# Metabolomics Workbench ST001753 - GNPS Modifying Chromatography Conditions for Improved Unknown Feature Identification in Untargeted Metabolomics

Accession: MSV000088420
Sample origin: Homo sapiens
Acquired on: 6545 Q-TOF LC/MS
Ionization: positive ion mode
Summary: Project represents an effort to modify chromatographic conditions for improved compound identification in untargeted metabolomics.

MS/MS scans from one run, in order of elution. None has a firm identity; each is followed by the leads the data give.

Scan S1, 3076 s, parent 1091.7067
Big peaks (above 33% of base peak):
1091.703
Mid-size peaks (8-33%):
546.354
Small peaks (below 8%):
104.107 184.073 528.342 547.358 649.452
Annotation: Ion formula probably C56H105N2O14P2+. This ion alone may not settle the call.

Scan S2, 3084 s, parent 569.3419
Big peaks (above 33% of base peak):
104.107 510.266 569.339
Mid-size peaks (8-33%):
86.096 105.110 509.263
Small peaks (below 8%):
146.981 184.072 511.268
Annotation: Neutral losses: C3H9N to 510.266. By mass alone: 104.107 C5H14NO+, 86.096 C5H12N+. Possible markers: 104.107 (choline). Formula: undetermined. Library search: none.

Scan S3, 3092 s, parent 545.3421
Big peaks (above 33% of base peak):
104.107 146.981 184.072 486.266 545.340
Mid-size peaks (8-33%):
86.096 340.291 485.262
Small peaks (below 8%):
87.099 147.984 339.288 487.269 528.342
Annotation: Neutral losses: C3H9N to 486.266. By mass alone: 104.107 C5H14NO+, 86.096 C5H12N+. Possible markers: 104.107 (choline). Formula: undetermined. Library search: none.

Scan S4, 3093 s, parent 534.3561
Big peaks (above 33% of base peak):
104.107 [C5H14NO+] 184.073 [C5H15NO4P+] 534.355 [C27H53NO7P+ precursor]
Mid-size peaks (8-33%):
475.273 516.343 [C27H51NO6P+]
Small peaks (below 8%):
60.080 86.096 [C5H12N+] 124.999 146.983 258.107 475.221
Annotation: C27H53NO7P+; most likely C27H52NO7P as [M+H]+. No structure assigned. Class: Glycerophospholipids.

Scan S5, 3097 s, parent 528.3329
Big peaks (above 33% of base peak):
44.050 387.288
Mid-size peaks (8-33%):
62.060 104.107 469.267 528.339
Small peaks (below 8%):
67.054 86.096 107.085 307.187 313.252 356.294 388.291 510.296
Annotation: Ranked ion formulas (unconfirmed): C31H46NO6+ (score 0.53, explains 82%). Assuming C31H46NO6+: fragment formulas: 387.288 C25H39O3+, 356.294 C24H38NO+, 313.252 C22H33O+, 104.107 C5H14NO+, 86.096 C5H12N+, 62.060 C2H8NO+, 44.050 C2H6N+. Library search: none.

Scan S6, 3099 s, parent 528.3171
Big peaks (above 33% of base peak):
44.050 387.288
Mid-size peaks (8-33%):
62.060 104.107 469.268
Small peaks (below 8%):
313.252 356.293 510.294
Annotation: By mass alone: 104.107 C5H14NO+, 62.060 C2H8NO+, 44.050 C2H6N+. Formula: undetermined. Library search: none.

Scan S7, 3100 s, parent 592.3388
Big peaks (above 33% of base peak):
104.107 [C5H14NO+] 533.263 [C27H43NaO7P+] 592.336 [C30H52NNaO7P+ precursor]
Mid-size peaks (8-33%):
86.096 [C5H12N+]
Small peaks (below 8%):
146.981 534.267
Annotation: Tentatively the lipid LPC 22:5 (C30H52NO7P, [M+Na]+).

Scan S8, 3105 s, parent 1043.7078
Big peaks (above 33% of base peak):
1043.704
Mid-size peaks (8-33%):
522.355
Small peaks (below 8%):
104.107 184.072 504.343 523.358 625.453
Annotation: Ion formula C52H105N2O14P2+; adduct and structure open.

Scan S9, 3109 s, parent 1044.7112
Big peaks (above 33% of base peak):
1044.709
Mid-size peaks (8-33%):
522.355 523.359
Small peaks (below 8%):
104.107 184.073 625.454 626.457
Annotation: Ion formula probably C52H105N2O14P2+. What was isolated is the M+1 isotope of that ion.

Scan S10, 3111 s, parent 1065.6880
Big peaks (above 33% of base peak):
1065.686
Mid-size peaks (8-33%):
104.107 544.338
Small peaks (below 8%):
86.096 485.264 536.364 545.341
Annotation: Ion formula C52H104N2NaO14P2+; adduct and structure open.

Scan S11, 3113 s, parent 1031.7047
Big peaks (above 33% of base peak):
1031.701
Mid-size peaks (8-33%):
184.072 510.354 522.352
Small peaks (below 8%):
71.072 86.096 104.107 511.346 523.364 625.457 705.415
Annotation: By mass alone: 104.107 C5H14NO+, 86.096 C5H12N+. Possible markers: 104.107 (choline). Formula: undetermined. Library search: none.

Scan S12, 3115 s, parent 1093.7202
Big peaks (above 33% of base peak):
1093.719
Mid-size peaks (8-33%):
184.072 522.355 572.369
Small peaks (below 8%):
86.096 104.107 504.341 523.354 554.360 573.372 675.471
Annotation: By mass alone: 104.107 C5H14NO+, 86.096 C5H12N+. Possible markers: 104.107 (choline). Formula: undetermined. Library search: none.

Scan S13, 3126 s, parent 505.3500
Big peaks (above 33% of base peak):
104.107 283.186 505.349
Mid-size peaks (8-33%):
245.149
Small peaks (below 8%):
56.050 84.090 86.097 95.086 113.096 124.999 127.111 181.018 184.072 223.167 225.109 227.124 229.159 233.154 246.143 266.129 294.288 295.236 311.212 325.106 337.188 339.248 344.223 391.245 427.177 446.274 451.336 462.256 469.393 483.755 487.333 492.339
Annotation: By mass alone: 113.096 C7H13O+, 104.107 C5H14NO+, 86.097 C5H12N+, 56.050 C3H6N+. Possible markers: 104.107 (choline). Formula: undetermined. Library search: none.

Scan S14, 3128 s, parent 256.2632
Big peaks (above 33% of base peak):
256.263 [C16H34NO+ precursor]
Mid-size peaks (8-33%):
43.055 [C3H7+] 57.070 [C4H9+] 88.076 [C4H10NO+] 102.092 [C5H12NO+]
Small peaks (below 8%):
41.038 [C3H5+] 46.030 58.065 [C3H8N+] 71.071 71.086 [C5H11+] 74.061 [C3H8NO+] 79.052 81.072 83.087 85.102 [C6H13+] 95.082 97.100 104.108 [C5H14NO+] 109.981 116.104 130.120 153.124 154.003 181.930 196.931 200.196 213.122 237.992 240.997
Annotation: [M+H]+ of C16H33NO; probably Palmitamide, CCCCCCCCCCCCCCCC(N)=O or a near isomer. Class: Fatty Acyls.
Candidates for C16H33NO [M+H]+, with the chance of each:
Palmitamide, CCCCCCCCCCCCCCCC(N)=O: 0.83
none of these: 0.17

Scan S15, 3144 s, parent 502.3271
Big peaks (above 33% of base peak):
104.107 [C5H14NO+] 443.252 [C21H41NaO6P+] 502.326 [C24H50NNaO6P+ precursor]
Mid-size peaks (8-33%):
86.097 [C5H12N+]
Small peaks (below 8%):
361.274 444.256 459.247
Annotation: C24H50NNaO6P+; most likely C24H50NO6P as [M+Na]+. No structure assigned.
